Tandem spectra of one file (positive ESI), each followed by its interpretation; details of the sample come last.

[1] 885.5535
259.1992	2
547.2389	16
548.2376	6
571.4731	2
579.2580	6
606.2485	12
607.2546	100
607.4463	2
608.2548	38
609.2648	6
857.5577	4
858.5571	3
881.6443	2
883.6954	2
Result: C55H73N4O6+; most likely C55H72N4O6 as [M+H]+. No structure assigned. Likely class: Tetrapyrroles and derivatives. (p = 0.88). Elutes at 10.9 min.
Possible structures for C55H72N4O6 [M+H]+ (probability): C=CC1=C(C)C2=NC1=CC1=NC(=C(CC)C1=CO)C=c1[nH]c3c(c1C)C(=O)C(C(=O)OC)C=3C1=NC(=C2)C(C)C1CCC(=O)OCC=C(C)CCCC(C)CCCC(C)CCCC(C)C (0.30); C=CC1=C(C)C2=NC1=CC1=NC(=CC3=NC4=C(C5=NC(=C2)C(C)C5CCC(=O)OCC=C(C)CCCC(C)CCCC(C)CCCC(C)C)C(O)(C(=O)OC)C(=O)C4=C3C)C(CC)=C1C (0.07); C=CC1=C2C=C3N=C(C=c4[nH]c5c(c4C)C(=O)C(C(=O)OC)C=5C4=NC(=CC(=N2)C1=CO)C(C)C4CCC(=O)OCC=C(C)CCCC(C)CCCC(C)CCCC(C)C)C(CC)=C3C (0.04); something else (0.59)
Fragment ions: m/z 579.2580 C34H35N4O5+; m/z 606.2485 C35H34N4O6+•; m/z 607.2546 C35H35N4O6+; m/z 857.5577 C54H73N4O5+ (loss of CO)

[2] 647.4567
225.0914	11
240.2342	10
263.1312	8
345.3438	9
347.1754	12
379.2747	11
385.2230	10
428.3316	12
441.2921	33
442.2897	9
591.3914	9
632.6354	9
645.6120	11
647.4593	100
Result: Ion formula C42H64O3P+; adduct and structure open. This scan alone may not settle the call. Elutes at 10.9 min.

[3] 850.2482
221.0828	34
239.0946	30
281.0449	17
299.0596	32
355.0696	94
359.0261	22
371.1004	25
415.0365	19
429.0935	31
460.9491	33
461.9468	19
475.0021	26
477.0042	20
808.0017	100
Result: Likely siloxane background ion. This scan alone may not settle the call. (p = 0.93). Elutes at 11.1 min.

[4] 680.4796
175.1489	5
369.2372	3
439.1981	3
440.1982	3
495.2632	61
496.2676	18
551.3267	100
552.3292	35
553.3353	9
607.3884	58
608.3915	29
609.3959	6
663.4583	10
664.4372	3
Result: Likely Tris(2,4-di-tert-butylphenyl)phosphate, CC(C)(C)c1ccc(OP(=O)(Oc2ccc(C(C)(C)C)cc2C(C)(C)C)Oc2ccc(C(C)(C)C)cc2C(C)(C)C)c(C(C)(C)C)c1 (C42H63O4P, [M+NH4]+). (p = 0.78). Elutes at 11.3 min.
Possible structures for C42H63O4P [M+NH4]+ (probability): Tris(2,4-di-tert-butylphenyl)phosphate, CC(C)(C)c1ccc(OP(=O)(Oc2ccc(C(C)(C)C)cc2C(C)(C)C)Oc2ccc(C(C)(C)C)cc2C(C)(C)C)c(C(C)(C)C)c1 (0.78); something else (0.22)
Fragment ions: m/z 175.1489 C13H19+; m/z 495.2632 C30H40O4P+; m/z 551.3267 C34H48O4P+; m/z 607.3884 C38H56O4P+ (loss of C4H11N)

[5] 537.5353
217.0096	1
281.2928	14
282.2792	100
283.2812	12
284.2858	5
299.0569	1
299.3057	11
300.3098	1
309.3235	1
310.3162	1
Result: Tentatively N-[2-(hexadecanoylamino)ethyl]hexadecanamide, CCCCCCCCCCCCCCCC(=O)NCCNC(=O)CCCCCCCCCCCCCCC or a related isomer (C34H68N2O2, [M+H]+). This scan alone may not settle the call. (p = 0.70). Elutes at 11.4 min.
Possible structures for C34H68N2O2 [M+H]+ (probability): N-[2-(hexadecanoylamino)ethyl]hexadecanamide, CCCCCCCCCCCCCCCC(=O)NCCNC(=O)CCCCCCCCCCCCCCC (0.70); something else (0.30)
Fragment ions: m/z 282.2792 C18H36NO+; m/z 299.3057 C18H39N2O+

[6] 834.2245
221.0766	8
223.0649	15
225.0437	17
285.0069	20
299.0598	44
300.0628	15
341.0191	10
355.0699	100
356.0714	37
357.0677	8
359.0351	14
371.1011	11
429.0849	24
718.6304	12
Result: Likely siloxane background ion. (p = 0.95). Elutes at 11.4 min.

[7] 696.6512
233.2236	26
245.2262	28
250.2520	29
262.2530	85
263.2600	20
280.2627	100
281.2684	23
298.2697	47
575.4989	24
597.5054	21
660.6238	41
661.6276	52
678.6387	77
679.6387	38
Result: Ion formula C43H86NO5+; adduct and structure open. Much of the strong signal is not assigned to this ion. Elutes at 11.4 min.

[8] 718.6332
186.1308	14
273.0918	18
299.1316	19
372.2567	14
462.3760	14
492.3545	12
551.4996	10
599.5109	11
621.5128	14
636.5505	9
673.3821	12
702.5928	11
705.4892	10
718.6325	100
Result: Ion formula C43H85NNaO5+; adduct and structure open. Another ion of the same compound would help confirm this. Elutes at 11.4 min.

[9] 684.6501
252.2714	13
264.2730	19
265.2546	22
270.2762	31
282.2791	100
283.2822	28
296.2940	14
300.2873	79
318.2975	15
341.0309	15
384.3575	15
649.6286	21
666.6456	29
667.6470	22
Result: Probably Cer 42:0;O4, C42H85NO5, as [M+H]+. Elutes at 11.5 min.

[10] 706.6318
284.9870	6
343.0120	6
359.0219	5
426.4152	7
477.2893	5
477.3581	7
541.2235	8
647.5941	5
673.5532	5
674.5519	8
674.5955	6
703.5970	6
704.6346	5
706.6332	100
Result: Ion formula C42H85NNaO5+; adduct and structure open. Another ion of the same compound would help confirm this. Elutes at 11.6 min.

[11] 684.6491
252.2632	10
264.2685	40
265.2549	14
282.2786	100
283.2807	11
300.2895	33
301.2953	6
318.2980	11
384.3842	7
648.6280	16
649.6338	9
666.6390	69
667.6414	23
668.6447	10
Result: Tentatively the lipid Cer 42:0;O4 (C42H85NO5, [M+H]+). (p = 0.53). Elutes at 11.6 min.
Fragment ions: m/z 264.2685 C18H34N+; m/z 282.2786 C18H36NO+; m/z 300.2895 C18H38NO2+; m/z 384.3842 C24H50NO2+; m/z 648.6280 C42H82NO3+ (loss of 2 H2O); m/z 666.6390 C42H84NO4+ (loss of H2O)

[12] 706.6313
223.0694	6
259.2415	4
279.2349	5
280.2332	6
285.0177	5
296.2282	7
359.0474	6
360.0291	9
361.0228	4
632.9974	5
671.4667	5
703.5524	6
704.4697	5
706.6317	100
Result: Ion formula C42H85NNaO5+; adduct and structure open. Another ion of the same compound would help confirm this. Elutes at 11.6 min.

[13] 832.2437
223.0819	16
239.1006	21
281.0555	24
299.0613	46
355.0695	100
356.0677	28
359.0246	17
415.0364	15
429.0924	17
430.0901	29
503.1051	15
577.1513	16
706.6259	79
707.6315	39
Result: Likely siloxane background ion. This scan alone may not settle the call. (p = 0.93). Elutes at 11.6 min.

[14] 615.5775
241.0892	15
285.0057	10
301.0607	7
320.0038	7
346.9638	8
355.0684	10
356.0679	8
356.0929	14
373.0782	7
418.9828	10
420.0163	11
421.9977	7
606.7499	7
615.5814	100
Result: Tentative composition C38H76N2NaO2+. Another ion of the same compound would help confirm this. Elutes at 11.6 min.

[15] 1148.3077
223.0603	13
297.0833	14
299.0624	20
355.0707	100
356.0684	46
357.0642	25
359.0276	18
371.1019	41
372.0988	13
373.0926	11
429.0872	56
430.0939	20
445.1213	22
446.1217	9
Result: Likely siloxane background ion. (p = 0.95). Elutes at 11.6 min.

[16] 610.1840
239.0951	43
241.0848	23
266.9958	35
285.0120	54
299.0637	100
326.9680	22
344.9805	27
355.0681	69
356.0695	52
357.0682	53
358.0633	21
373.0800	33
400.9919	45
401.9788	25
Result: Likely siloxane background ion. This scan alone may not settle the call. (p = 0.93). Elutes at 11.7 min.

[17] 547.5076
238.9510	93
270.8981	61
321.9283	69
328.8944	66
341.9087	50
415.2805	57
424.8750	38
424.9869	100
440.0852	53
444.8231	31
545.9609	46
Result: Likely inorganic or metal-containing ion. (p = 0.65). Elutes at 12.8 min.

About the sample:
Mass spectrometer: maXis
Run details: method: C18 reversed phase, ESI, maXis Q-TOF; run type: blank
Data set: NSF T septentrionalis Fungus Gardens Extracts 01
